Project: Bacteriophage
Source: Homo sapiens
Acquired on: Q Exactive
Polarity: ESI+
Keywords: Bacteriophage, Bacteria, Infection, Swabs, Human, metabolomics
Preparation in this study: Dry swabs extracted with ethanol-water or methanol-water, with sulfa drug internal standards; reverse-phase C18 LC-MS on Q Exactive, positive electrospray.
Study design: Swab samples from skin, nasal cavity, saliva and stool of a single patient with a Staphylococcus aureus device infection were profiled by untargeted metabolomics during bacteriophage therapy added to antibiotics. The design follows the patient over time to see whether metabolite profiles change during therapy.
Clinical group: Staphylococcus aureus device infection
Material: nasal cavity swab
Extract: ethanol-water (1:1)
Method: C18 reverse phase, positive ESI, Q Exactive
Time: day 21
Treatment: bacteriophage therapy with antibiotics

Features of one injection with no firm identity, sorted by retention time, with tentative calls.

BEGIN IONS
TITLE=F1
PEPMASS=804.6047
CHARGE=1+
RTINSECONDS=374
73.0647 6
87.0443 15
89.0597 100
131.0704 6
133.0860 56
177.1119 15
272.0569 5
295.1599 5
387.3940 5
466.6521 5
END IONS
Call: [M+NH4]+ of C40H82O14; a weak lead is CCCCCCCCCCCCCCOCCOCCOCCOCCOCCOCCOCCOCCOCCOCCOCCOCCOCCO or something close to it. This scan alone may not settle the call. Confidence 0.51.
Structure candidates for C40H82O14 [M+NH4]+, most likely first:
  CCCCCCCCCCCCCCOCCOCCOCCOCCOCCOCCOCCOCCOCCOCCOCCOCCOCCO, p=0.26
  none of these, p=0.74
Fragment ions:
  73.0647 = C4H9O+
  87.0443 = C4H7O2+
  89.0597 = C4H9O2+
  131.0704 = C6H11O3+
  133.0860 = C6H13O3+
  177.1119 = C8H17O4+

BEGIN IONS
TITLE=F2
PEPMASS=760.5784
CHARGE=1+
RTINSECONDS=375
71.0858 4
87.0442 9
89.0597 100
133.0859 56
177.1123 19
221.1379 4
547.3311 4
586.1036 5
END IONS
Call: [M+NH4]+ of C38H78O13; a weak lead is CCCCCCCCCCCCCCOCCOCCOCCOCCOCCOCCOCCOCCOCCOCCOCCOCCO or something close to it. Class: Organooxygen compounds. Confidence 0.64.
Structure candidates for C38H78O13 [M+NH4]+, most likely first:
  CCCCCCCCCCCCCCOCCOCCOCCOCCOCCOCCOCCOCCOCCOCCOCCOCCO, p=0.64
  none of these, p=0.36
Fragment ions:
  71.0858 = C5H11+
  87.0442 = C4H7O2+
  89.0597 = C4H9O2+
  133.0859 = C6H13O3+
  177.1123 = C8H17O4+
  221.1379 = C10H21O5+
  547.3311 = C24H51O13+

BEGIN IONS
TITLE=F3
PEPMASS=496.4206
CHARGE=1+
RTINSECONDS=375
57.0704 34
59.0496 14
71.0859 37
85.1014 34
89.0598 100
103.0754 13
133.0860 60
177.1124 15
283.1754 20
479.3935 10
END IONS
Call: [M+NH4]+ of C26H54O7; a weak lead is 3,6,9,12,15,18-Hexaoxadotriacontan-1-ol, CCCCCCCCCCCCCCOCCOCCOCCOCCOCCOCCO or something close to it. Confidence 0.58.
Structure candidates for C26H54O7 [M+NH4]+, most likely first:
  3,6,9,12,15,18-Hexaoxadotriacontan-1-ol, CCCCCCCCCCCCCCOCCOCCOCCOCCOCCOCCO, p=0.58
  none of these, p=0.42
Fragment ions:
  57.0704 = C4H9+
  59.0496 = C3H7O+
  71.0859 = C5H11+
  85.1014 = C6H13+
  103.0754 = C5H11O2+
  283.1754 = C12H27O7+
  479.3935 = C26H55O7+

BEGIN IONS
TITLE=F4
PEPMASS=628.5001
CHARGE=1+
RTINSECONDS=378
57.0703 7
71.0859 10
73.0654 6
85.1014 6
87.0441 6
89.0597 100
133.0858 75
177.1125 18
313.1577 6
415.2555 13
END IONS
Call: [M+NH4]+ of C32H66O10; a weak lead is CCCCCCCCCCCCCCOCCOCCOCCOCCOCCOCCOCCOCCOCCO or something close to it. Class: Organooxygen compounds. Confidence 0.65.
Structure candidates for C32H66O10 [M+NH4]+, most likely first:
  CCCCCCCCCCCCCCOCCOCCOCCOCCOCCOCCOCCOCCOCCO, p=0.65
  none of these, p=0.35
Fragment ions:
  57.0703 = C4H9+
  71.0859 = C5H11+
  73.0654 = C4H9O+
  85.1014 = C6H13+
  87.0441 = C4H7O2+
  89.0597 = C4H9O2+
  133.0858 = C6H13O3+
  177.1125 = C8H17O4+

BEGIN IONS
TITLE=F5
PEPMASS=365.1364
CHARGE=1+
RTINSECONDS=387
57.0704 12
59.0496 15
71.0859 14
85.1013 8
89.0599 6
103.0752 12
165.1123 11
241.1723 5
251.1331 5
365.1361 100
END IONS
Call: Likely formula C20H22O5 ([M+Na]+, ion C20H22NaO5+). This scan alone may not settle the call. Confidence 0.72.
Fragment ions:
  57.0704 = C4H9+
  59.0496 = C3H7O+
  71.0859 = C5H11+
  85.1013 = C6H13+
  103.0752 = C5H11O2+
  365.1361 = precursor

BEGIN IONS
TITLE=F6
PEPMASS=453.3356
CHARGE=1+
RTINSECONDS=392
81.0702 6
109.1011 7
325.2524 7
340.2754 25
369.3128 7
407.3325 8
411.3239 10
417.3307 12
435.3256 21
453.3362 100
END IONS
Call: Best ion formula, uncertain: C30H45O3+. Confidence 0.56.
Fragment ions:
  81.0702 = C6H9+
  109.1011 = C8H13+
  325.2524 = C23H33O+
  340.2754 = C24H36O+•
  435.3256 = C30H43O2+
  453.3362 = precursor

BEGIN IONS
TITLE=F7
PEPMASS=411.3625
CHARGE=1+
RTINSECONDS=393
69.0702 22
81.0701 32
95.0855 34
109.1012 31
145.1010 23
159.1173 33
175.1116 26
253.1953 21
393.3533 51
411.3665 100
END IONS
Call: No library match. No formula scored well. Losses from the precursor: H2O to 393.3533. Low-mass fragments fit 145.1010 C11H13+, 109.1012 C8H13+, 95.0855 C7H11+, 81.0701 C6H9+, 69.0702 C5H9+.

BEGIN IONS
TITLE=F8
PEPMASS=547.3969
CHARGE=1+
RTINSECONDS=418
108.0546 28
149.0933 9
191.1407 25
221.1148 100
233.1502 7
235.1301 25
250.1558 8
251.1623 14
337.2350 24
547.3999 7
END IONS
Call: Best ion formula, uncertain: C31H56NaO6+. This ion alone may not settle the call. Confidence 0.76.
Fragment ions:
  149.0933 = C8H14NaO+
  191.1407 = C11H20NaO+
  221.1148 = C11H18NaO3+
  233.1502 = C13H22NaO2+
  235.1301 = C12H20NaO3+
  251.1623 = C13H24NaO3+
  337.2350 = C18H34NaO4+
  547.3999 = precursor
